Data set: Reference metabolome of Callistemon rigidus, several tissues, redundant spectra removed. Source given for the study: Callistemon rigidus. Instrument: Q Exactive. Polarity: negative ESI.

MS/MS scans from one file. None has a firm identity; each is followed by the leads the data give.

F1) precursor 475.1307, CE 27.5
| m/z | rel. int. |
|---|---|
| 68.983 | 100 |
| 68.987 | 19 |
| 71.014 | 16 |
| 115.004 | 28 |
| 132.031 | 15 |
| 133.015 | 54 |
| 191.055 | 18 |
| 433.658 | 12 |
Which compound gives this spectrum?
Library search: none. No formula scored well. Small ions: 115.004 C4H3O4-, 71.014 C3H3O2-.

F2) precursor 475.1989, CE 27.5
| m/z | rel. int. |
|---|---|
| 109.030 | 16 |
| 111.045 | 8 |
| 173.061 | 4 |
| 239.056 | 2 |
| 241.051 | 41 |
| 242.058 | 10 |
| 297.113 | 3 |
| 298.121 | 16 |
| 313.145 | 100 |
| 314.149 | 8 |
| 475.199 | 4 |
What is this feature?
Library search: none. Ranked ion formulas (unconfirmed): C26H27N4O5- 0.31. Small ions: 111.045 C6H7O2-, 109.030 C6H5O2-.

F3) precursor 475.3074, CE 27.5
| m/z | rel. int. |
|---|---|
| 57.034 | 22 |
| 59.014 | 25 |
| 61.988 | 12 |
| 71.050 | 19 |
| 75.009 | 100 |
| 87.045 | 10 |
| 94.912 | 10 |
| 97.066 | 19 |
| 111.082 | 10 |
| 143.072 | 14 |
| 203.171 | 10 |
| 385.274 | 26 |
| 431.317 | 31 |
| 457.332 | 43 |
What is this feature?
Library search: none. No formula scored well. Small ions: 97.066 C6H9O-, 87.045 C4H7O2-, 75.009 C2H3O3-, 71.050 C4H7O-, 59.014 C2H3O2-, 57.034 C3H5O-.

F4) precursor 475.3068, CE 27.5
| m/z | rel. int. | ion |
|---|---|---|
| 57.035 | 4 | C3H5O- |
| 59.014 | 2 | C2H3O2- |
| 111.045 | 5 | C6H7O2- |
| 179.071 | 2 |  |
| 182.058 | 2 |  |
| 197.082 | 5 | C10H13O4- |
| 209.118 | 16 | C12H17O3- |
| 305.102 | 1 |  |
| 371.256 | 2 |  |
| 373.275 | 41 | C24H37O3- |
| 374.280 | 4 |  |
| 431.317 | 43 | C27H43O4- |
| 432.321 | 5 |  |
| 475.305 | 100 | C28H43O6- (precursor) |
What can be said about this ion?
Ion formula probably C28H43O6-.

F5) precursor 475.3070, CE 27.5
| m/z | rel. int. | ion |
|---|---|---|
| 285.041 | 2 |  |
| 313.036 | 2 |  |
| 328.059 | 2 |  |
| 329.066 | 2 |  |
| 413.306 | 100 | C27H41O3- |
| 414.310 | 12 |  |
| 475.311 | 35 | C28H43O6- (precursor) |
Which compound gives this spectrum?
Ion formula probably C28H43O6-.

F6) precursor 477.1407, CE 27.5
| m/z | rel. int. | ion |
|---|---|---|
| 59.014 | 5 | C2H3O2- |
| 71.014 | 5 | C3H3O2- |
| 107.014 | 12 |  |
| 123.009 | 14 |  |
| 125.025 | 60 | C6H5O3- |
| 139.004 | 7 |  |
| 140.012 | 5 |  |
| 148.053 | 29 | C9H8O2-• |
| 151.004 | 10 |  |
| 163.076 | 9 | C10H11O2- |
| 168.007 | 4 |  |
| 169.014 | 64 | C7H5O5- |
| 313.057 | 23 | C13H13O9- |
| 477.140 | 100 | C23H25O11- (precursor) |
Which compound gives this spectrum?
[M-H]- of C23H26O11; a weak lead is C=CCc1ccc(OC2OC(COC(=O)c3cc(O)c(O)c(O)c3)C(O)C(O)C2O)c(OC)c1 or something close to it. Likely class: Organooxygen compounds.
Structure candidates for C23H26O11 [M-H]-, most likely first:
- C=CCc1ccc(OC2OC(COC(=O)c3cc(O)c(O)c(O)c3)C(O)C(O)C2O)c(OC)c1, p=40%
- other, p=60%

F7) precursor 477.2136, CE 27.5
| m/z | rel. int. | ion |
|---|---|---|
| 87.045 | 8 | C4H7O2- |
| 111.045 | 7 | C6H7O2- |
| 177.056 | 7 | C10H9O3- |
| 179.071 | 6 | C10H11O3- |
| 195.066 | 41 | C10H11O4- |
| 221.082 | 7 | C12H13O4- |
| 223.061 | 30 | C11H11O5- |
| 224.069 | 21 | C11H12O5-• |
| 225.077 | 13 | C11H13O5- |
| 248.070 | 6 |  |
| 263.129 | 11 | C15H19O4- |
| 363.181 | 7 | C20H27O6- |
| 433.223 | 100 | C24H33O7- |
| 434.227 | 11 |  |
Annotation?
Ion formula probably C25H33O9-.

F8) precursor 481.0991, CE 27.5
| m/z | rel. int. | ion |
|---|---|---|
| 69.008 | 5 |  |
| 107.014 | 4 |  |
| 122.038 | 3 |  |
| 123.009 | 6 |  |
| 124.017 | 4 |  |
| 125.025 | 71 | C6H5O3- |
| 151.004 | 4 |  |
| 152.012 | 4 |  |
| 167.035 | 8 | C8H7O4- |
| 167.071 | 46 | C9H11O3- |
| 168.007 | 7 |  |
| 169.014 | 100 | C7H5O5- |
| 313.057 | 18 | C13H13O9- |
| 331.068 | 7 | C13H15O10- |
What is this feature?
[M-H]- of C21H22O13; a weak lead is COc1cc(C(=O)O)ccc1OC1OC(COC(=O)c2cc(O)c(O)c(O)c2)C(O)C(O)C1O or something close to it.
Structure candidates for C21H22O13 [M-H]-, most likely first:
- COc1cc(C(=O)O)ccc1OC1OC(COC(=O)c2cc(O)c(O)c(O)c2)C(O)C(O)C1O, p=40%
- COc1cc(C(=O)OC2OC(COC(=O)c3cc(O)c(O)c(O)c3)C(O)C(O)C2O)ccc1O, p=7%
- other, p=53%

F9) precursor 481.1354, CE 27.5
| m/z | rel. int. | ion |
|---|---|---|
| 109.030 | 48 | C6H5O2- |
| 123.009 | 5 |  |
| 124.017 | 6 |  |
| 125.025 | 8 | C6H5O3- |
| 139.004 | 13 |  |
| 153.020 | 100 | C7H5O4- |
| 154.027 | 13 | C7H6O4-• |
| 167.035 | 16 | C8H7O4- |
| 168.043 | 24 | C8H8O4-• |
| 169.051 | 6 | C8H9O4- |
| 197.046 | 14 | C9H9O5- |
| 297.062 | 33 | C13H13O8- |
| 311.077 | 16 | C14H15O8- |
| 481.136 | 72 | C22H25O12- (precursor) |
Which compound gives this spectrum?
[M-H]- of C22H26O12; a weak lead is COc1cc(C(=O)OCC2OC(Oc3cc(O)c(OC)c(OC)c3)C(O)C(O)C2O)ccc1O or something close to it.

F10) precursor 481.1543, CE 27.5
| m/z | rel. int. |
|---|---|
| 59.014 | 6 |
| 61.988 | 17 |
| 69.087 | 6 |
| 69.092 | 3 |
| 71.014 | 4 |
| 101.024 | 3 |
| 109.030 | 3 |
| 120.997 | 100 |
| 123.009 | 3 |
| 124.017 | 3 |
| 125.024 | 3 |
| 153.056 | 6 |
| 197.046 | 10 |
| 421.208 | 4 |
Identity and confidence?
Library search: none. Ranked ion formulas (unconfirmed): C25H26N2O6P- 0.11. Small ions: 153.056 C8H9O3-, 59.014 C2H3O2-.

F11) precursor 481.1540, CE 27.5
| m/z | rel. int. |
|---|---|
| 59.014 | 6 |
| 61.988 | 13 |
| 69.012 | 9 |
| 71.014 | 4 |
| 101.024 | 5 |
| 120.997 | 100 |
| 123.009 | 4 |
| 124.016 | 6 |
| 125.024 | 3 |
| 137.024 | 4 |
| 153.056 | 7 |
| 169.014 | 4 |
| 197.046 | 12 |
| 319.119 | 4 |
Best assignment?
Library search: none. No formula scored well. Small ions: 153.056 C8H9O3-, 59.014 C2H3O2-.

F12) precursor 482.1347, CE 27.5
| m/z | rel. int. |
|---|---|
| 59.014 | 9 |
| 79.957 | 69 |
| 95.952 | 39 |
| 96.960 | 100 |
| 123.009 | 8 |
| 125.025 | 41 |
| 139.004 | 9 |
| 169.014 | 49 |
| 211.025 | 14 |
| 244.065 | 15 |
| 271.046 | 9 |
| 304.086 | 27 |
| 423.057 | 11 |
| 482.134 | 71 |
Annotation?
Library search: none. Ranked ion formulas (unconfirmed): C18H28NO12S- 0.56. Assuming C18H28NO12S-: fragments: 304.086 C12H18NO6S-, 271.046 C11H11O8-, 244.065 C10H14NO4S-, 211.025 C9H7O6-, 169.014 C7H5O5-, 125.025 C6H5O3-, 96.960 HO4S-, 59.014 C2H3O2-.

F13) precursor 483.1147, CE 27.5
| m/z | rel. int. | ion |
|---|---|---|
| 107.014 | 9 |  |
| 111.009 | 7 | C5H3O3- |
| 123.009 | 7 |  |
| 125.025 | 43 | C6H5O3- |
| 139.004 | 14 |  |
| 140.012 | 11 | C6H4O4-• |
| 151.004 | 5 |  |
| 153.019 | 9 | C7H5O4- |
| 154.027 | 8 | C7H6O4-• |
| 168.007 | 11 | C7H4O5-• |
| 169.014 | 50 | C7H5O5- |
| 297.062 | 7 | C13H13O8- |
| 313.056 | 10 | C13H13O9- |
| 483.115 | 100 | C21H23O13- (precursor) |
Identity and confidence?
[M-H]- of C21H24O13; a weak lead is COc1cc(OC2OC(COC(=O)c3cc(O)c(O)c(O)c3)C(O)C(O)C2O)cc(O)c1OC or something close to it. Likely class: Organooxygen compounds.
Structure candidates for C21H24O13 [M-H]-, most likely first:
- COc1cc(OC2OC(COC(=O)c3cc(O)c(O)c(O)c3)C(O)C(O)C2O)cc(O)c1OC, p=8%
- COc1cc(OC2OC(COC(=O)c3cc(O)c(O)c(O)c3)C(O)C(O)C2O)cc(OC)c1O, p=3%
- other, p=89%

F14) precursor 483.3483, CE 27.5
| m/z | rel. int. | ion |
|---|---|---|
| 69.064 | 4 |  |
| 78.959 | 3 |  |
| 97.066 | 6 | C6H9O- |
| 152.996 | 4 |  |
| 255.233 | 7 | C16H31O2- |
| 389.284 | 2 |  |
| 405.317 | 8 | C29H41O- |
| 407.333 | 4 | C29H43O- |
| 439.320 | 4 |  |
| 451.322 | 100 | C30H43O3- |
| 452.325 | 12 |  |
| 483.345 | 4 | C31H47O4- (precursor) |
What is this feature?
Ion C31H47O4-, likely [M-H]- of C31H48O4; structure open.

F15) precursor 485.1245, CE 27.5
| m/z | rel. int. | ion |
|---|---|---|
| 79.957 | 72 |  |
| 109.030 | 17 | C6H5O2- |
| 135.045 | 13 | C8H7O2- |
| 159.045 | 18 | C10H7O2- |
| 181.051 | 35 | C9H9O4- |
| 196.074 | 38 | C10H12O4-• |
| 201.056 | 9 | C12H9O3- |
| 211.098 | 34 |  |
| 241.051 | 34 | C14H9O4- |
| 243.066 | 34 | C14H11O4- |
| 349.072 | 9 | C20H13O6- |
| 375.087 | 11 | C22H15O6- |
| 401.102 | 7 | C24H17O6- |
| 485.126 | 100 | C28H21O8- (precursor) |
What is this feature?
Ion formula probably C28H21O8-.

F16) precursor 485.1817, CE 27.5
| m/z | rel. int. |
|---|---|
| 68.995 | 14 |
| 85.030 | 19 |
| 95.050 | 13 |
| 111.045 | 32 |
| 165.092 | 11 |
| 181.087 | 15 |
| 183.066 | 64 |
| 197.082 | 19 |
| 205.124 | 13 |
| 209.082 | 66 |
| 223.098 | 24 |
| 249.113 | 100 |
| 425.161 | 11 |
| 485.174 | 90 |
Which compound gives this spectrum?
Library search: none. No formula scored well. Precursor loses C2H4O2 to 425.161. Small ions: 111.045 C6H7O2-, 95.050 C6H7O-, 85.030 C4H5O2-.

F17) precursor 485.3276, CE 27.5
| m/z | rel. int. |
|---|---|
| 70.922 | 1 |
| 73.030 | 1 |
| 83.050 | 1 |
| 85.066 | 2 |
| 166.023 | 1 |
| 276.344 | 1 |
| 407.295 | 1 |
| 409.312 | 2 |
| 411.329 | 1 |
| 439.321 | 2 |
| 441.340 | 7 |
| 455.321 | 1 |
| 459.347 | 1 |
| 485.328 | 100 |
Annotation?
The ion is C30H45O5-.

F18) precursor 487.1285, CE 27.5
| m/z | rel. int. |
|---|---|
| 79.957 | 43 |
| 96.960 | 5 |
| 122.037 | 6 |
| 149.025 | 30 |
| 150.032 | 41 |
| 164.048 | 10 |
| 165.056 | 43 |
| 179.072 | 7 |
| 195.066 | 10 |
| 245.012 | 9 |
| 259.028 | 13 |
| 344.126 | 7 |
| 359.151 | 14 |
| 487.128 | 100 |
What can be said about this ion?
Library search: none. Ranked ion formulas (unconfirmed): C21H27O11S- 0.86. The first would be C21H28O11S as [M-H]-. Assuming C21H27O11S-: assigned ions: 359.151 C20H23O6-, 259.028 C10H11O6S-, 245.012 C9H9O6S-, 195.066 C10H11O4-, 179.072 C10H11O3-, 165.056 C9H9O3-, 149.025 C8H5O3-, 96.960 HO4S-.

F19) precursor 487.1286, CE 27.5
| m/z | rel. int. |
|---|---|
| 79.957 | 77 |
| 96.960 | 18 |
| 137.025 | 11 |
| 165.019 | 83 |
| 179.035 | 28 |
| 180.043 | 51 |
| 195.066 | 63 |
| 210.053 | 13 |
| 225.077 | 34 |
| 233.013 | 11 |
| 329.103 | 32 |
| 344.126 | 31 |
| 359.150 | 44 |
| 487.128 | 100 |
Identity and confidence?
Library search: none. Ranked ion formulas (unconfirmed): C21H27O11S- 0.84. The first would be C21H28O11S as [M-H]-. Assuming C21H27O11S-: fragment formulas: 359.150 C20H23O6-, 329.103 C18H17O6-, 233.013 C8H9O6S-, 225.077 C11H13O5-, 195.066 C10H11O4-, 179.035 C9H7O4-, 165.019 C8H5O4-, 137.025 C7H5O3-, 96.960 HO4S-.

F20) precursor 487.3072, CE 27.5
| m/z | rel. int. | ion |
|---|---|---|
| 57.034 | 2 | C3H5O- |
| 59.014 | 3 | C2H3O2- |
| 73.030 | 13 | C3H5O2- |
| 99.008 | 2 | C4H3O3- |
| 101.024 | 2 | C4H5O3- |
| 283.060 | 2 |  |
| 293.045 | 2 |  |
| 309.076 | 3 |  |
| 337.071 | 2 |  |
| 353.065 | 2 |  |
| 413.304 | 2 |  |
| 443.323 | 4 |  |
| 457.295 | 2 | C28H41O5- |
| 487.304 | 100 | C29H43O6- (precursor) |
What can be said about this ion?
Ion formula probably C29H43O6-.

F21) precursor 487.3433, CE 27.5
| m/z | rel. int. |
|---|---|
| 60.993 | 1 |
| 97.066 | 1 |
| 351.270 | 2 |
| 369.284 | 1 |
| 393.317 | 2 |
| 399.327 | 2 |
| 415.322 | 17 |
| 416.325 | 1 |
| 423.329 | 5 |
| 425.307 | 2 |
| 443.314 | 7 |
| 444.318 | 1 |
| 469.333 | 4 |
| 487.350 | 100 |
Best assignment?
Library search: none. No formula scored well. Precursor loses H2O to 469.333. Small ions: 97.066 C6H9O-.

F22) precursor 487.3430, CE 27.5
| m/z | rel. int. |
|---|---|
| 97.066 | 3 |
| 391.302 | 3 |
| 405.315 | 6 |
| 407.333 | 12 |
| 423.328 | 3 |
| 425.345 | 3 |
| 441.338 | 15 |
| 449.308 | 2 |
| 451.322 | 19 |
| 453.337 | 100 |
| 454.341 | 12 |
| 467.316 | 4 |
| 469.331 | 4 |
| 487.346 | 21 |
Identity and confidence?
The ion is C30H47O5-.

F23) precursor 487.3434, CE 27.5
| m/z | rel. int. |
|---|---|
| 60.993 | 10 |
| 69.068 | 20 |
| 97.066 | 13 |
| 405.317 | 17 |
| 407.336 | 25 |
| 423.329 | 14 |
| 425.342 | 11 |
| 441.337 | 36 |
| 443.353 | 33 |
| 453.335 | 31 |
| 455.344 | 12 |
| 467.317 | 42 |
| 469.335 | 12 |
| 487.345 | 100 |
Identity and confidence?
The ion is C30H47O5-.

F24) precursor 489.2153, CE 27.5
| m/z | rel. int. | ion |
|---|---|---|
| 71.014 | 13 | C3H3O2- |
| 85.030 | 7 | C4H5O2- |
| 101.024 | 7 | C4H5O3- |
| 109.030 | 35 | C6H5O2- |
| 125.061 | 40 | C7H9O2- |
| 209.082 | 7 | C11H13O4- |
| 241.051 | 18 | C14H9O4- |
| 253.072 | 9 | C12H13O6- |
| 255.066 | 12 | C15H11O4- |
| 297.113 | 17 | C18H17O4- |
| 312.137 | 56 | C19H20O4-• |
| 327.160 | 100 | C20H23O4- |
| 328.165 | 7 |  |
| 489.211 | 16 | C26H33O9- (precursor) |
What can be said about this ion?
Ion C26H33O9-, likely [M-H]- of C26H34O9; structure open.

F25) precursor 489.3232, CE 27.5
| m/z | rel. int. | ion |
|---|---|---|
| 57.035 | 3 | C3H5O- |
| 58.006 | 3 |  |
| 59.014 | 5 | C2H3O2- |
| 71.014 | 4 | C3H3O2- |
| 73.029 | 14 | C3H5O2- |
| 97.066 | 4 | C6H9O- |
| 381.281 | 3 | C26H37O2- |
| 401.307 | 3 | C26H41O3- |
| 407.297 | 2 | C28H39O2- |
| 409.312 | 8 | C28H41O2- |
| 427.326 | 3 |  |
| 445.334 | 6 | C28H45O4- |
| 471.310 | 6 |  |
| 489.321 | 100 | C29H45O6- (precursor) |
Identity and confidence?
Ion formula probably C29H45O6-.

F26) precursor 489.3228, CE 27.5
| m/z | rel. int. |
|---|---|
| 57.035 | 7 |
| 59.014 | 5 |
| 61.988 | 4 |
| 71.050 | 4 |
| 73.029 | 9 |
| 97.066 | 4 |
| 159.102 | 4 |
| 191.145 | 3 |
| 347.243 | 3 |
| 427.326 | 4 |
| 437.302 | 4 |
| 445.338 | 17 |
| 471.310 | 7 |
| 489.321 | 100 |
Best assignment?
Ion formula probably C29H45O6-.

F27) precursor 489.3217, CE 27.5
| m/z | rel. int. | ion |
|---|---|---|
| 58.006 | 2 |  |
| 59.014 | 1 | C2H3O2- |
| 71.014 | 1 | C3H3O2- |
| 73.030 | 17 | C3H5O2- |
| 85.030 | 1 | C4H5O2- |
| 283.061 | 1 |  |
| 311.056 | 1 |  |
| 312.064 | 6 |  |
| 327.088 | 6 |  |
| 327.124 | 1 |  |
| 407.296 | 1 | C28H39O2- |
| 415.326 | 2 |  |
| 445.333 | 3 | C28H45O4- |
| 489.322 | 100 | C29H45O6- (precursor) |
Which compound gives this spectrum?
Ion formula probably C29H45O6-.

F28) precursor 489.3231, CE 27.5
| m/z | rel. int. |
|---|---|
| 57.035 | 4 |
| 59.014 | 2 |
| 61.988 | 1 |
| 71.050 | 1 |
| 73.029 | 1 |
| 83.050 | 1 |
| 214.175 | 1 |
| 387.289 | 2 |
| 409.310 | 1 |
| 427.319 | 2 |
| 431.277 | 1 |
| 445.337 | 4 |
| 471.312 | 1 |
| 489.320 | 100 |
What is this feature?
Ion formula probably C29H45O6-.

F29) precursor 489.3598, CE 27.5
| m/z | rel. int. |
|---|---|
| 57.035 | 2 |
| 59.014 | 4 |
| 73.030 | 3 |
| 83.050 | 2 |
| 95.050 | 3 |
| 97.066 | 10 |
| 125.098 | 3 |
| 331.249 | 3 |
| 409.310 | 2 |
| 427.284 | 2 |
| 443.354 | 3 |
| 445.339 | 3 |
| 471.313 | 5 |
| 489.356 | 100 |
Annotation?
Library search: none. No formula scored well. Precursor loses CH2O2 to 443.354. Small ions: 125.098 C8H13O-, 97.066 C6H9O-, 95.050 C6H7O-, 83.050 C5H7O-, 73.030 C3H5O2-, 59.014 C2H3O2-, 57.035 C3H5O-.
